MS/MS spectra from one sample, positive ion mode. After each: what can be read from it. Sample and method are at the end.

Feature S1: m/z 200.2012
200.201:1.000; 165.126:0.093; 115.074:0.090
Ion formula C12H26NO+; adduct and structure open. A better scan would help confirm this. Eluted at 559 s.

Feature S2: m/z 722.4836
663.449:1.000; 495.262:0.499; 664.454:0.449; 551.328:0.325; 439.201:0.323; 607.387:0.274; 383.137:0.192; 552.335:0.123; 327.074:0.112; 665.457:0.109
Tentative composition C44H69NO5P+. Estimated probability 0.58. Eluted at 550 s.
Peak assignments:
- 383.137: C22H24O4P+
- 439.201: C26H32O4P+
- 495.262: C30H40O4P+
- 551.328: C34H48O4P+
- 607.387: C38H56O4P+
- 663.449: C42H64O4P+ loss of C2H5NO

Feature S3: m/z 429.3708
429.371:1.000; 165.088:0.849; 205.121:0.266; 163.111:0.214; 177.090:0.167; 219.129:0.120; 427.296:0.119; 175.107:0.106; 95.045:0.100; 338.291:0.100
Tentative composition C29H49O2+. Eluted at 580 s.

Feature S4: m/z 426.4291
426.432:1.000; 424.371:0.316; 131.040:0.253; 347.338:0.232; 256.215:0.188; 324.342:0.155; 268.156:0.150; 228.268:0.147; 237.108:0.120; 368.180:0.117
Tentative composition C27H56NO2+. A better scan would help confirm this. Some main peaks are unassigned, so the spectrum may be mixed. Eluted at 567 s.

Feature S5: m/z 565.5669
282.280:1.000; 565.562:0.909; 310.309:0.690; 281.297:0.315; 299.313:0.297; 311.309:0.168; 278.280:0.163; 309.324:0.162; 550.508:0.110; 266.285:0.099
Tentatively N-[2-(hexadecanoylamino)ethyl]octadecanamide, CCCCCCCCCCCCCCCCCC(=O)NCCNC(=O)CCCCCCCCCCCCCCC or a related isomer (C36H72N2O2, [M+H]+). A better scan would help confirm this. Estimated probability 0.69. Eluted at 584 s.
Candidates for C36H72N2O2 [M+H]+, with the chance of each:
- N-[2-(hexadecanoylamino)ethyl]octadecanamide, CCCCCCCCCCCCCCCCCC(=O)NCCNC(=O)CCCCCCCCCCCCCCC (69%)
- not listed (31%)
Peak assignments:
- 266.285: C18H36N+
- 282.280: C18H36NO+
- 309.324: C20H41N2+
- 310.309: C20H40NO+
- 565.562: C36H73N2O2+ precursor

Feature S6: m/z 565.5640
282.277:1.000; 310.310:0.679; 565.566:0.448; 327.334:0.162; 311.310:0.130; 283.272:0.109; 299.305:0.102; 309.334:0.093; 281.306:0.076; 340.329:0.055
Likely N-[2-(hexadecanoylamino)ethyl]octadecanamide, CCCCCCCCCCCCCCCCCC(=O)NCCNC(=O)CCCCCCCCCCCCCCC or a close isomer (C36H72N2O2, [M+H]+). Likely class: Fatty Acyls. A better scan would help confirm this. Estimated probability 0.74. Eluted at 581 s.
Candidates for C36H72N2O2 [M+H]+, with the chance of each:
- N-[2-(hexadecanoylamino)ethyl]octadecanamide, CCCCCCCCCCCCCCCCCC(=O)NCCNC(=O)CCCCCCCCCCCCCCC (74%)
- not listed (26%)
Peak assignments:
- 282.277: C18H36NO+
- 299.305: C18H39N2O+
- 310.310: C20H40NO+
- 327.334: C20H43N2O+
- 565.566: C36H73N2O2+ precursor

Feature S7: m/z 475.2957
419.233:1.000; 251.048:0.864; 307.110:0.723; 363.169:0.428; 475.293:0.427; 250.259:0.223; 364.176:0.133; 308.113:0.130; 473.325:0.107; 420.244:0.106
C28H44O4P+; most likely C28H43O4P as [M+H]+. No structure assigned. Likely class: Organic phosphoric acids and derivatives. Estimated probability 0.85. Eluted at 546 s.
Candidates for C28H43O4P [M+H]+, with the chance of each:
- bis(2,4-ditert-butylphenyl) hydrogen phosphate, CC(C)(C)c1ccc(OP(=O)(O)Oc2ccc(C(C)(C)C)cc2C(C)(C)C)c(C(C)(C)C)c1 (30%)
- bis(2,6-ditert-butylphenyl) hydrogen phosphate, CC(C)(C)c1cccc(C(C)(C)C)c1OP(=O)(O)Oc1c(C(C)(C)C)cccc1C(C)(C)C (7%)
- CC(C)(C)CC(C)(C)c1ccc(OP(=O)(O)Oc2ccc(C(C)(C)CC(C)(C)C)cc2)cc1 (4%)
- bis(3,5-ditert-butylphenyl) hydrogen phosphate, CC(C)(C)c1cc(OP(=O)(O)Oc2cc(C(C)(C)C)cc(C(C)(C)C)c2)cc(C(C)(C)C)c1 (3%)
- not listed (56%)
Peak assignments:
- 307.110: C16H20O4P+
- 363.169: C20H28O4P+
- 419.233: C24H36O4P+ loss of C4H8
- 475.293: C28H44O4P+ precursor

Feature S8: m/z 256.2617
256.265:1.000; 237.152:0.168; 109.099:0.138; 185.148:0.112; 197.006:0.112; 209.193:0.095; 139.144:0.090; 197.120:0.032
Tentative composition C16H34NO+. A better scan would help confirm this. Eluted at 562 s.

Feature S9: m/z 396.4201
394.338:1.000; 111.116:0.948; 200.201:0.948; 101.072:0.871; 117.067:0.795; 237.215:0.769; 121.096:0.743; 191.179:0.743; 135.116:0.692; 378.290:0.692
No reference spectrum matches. No confident formula. Low-mass fragments fit 135.116 C10H15+, 121.096 C4H13N2O2+, 111.116 C8H15+. Eluted at 564 s.

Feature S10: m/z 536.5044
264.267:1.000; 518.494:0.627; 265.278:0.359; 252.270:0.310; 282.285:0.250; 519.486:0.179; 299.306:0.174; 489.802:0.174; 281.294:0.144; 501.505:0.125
Likely the lipid Cer 34:2;O2 (C34H65NO3, [M+H]+). Estimated probability 0.75. Eluted at 569 s.
Peak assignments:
- 252.270: C17H34N+
- 264.267: C18H34N+
- 518.494: C34H64NO2+ loss of H2O

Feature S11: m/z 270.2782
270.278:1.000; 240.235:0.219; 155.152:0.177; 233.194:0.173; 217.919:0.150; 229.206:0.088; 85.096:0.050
Tentative composition C17H36NO+. A better scan would help confirm this. Eluted at 542 s.

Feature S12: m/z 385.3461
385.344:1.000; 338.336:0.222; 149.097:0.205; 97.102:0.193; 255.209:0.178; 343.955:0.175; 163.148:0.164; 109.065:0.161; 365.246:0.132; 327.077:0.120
Ion formula C27H45O+; adduct and structure open. A better scan would help confirm this. Eluted at 565 s.

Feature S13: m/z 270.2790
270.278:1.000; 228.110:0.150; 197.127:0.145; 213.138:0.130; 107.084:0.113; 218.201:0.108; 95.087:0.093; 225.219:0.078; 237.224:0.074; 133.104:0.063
Tentative composition C17H36NO+. A better scan would help confirm this. Eluted at 545 s.

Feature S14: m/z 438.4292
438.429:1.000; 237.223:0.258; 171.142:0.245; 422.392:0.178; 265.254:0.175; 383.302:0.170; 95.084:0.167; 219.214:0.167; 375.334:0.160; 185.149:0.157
Tentative composition C28H56NO2+. Eluted at 550 s.

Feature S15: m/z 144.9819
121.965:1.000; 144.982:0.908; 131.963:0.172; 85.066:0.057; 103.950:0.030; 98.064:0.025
Likely inorganic or metal-containing ion. Estimated probability 0.80. Eluted at 569 s.

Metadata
Organism: Homo sapiens
MS platform: maXis
Preparation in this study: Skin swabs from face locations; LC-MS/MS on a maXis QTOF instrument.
Time: day 14, 24 hours after use
Material: facial skin swab
Treatment: Colgate facial cleanser
Study: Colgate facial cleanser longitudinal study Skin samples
Keywords: Facial cleanser, skin, temporal
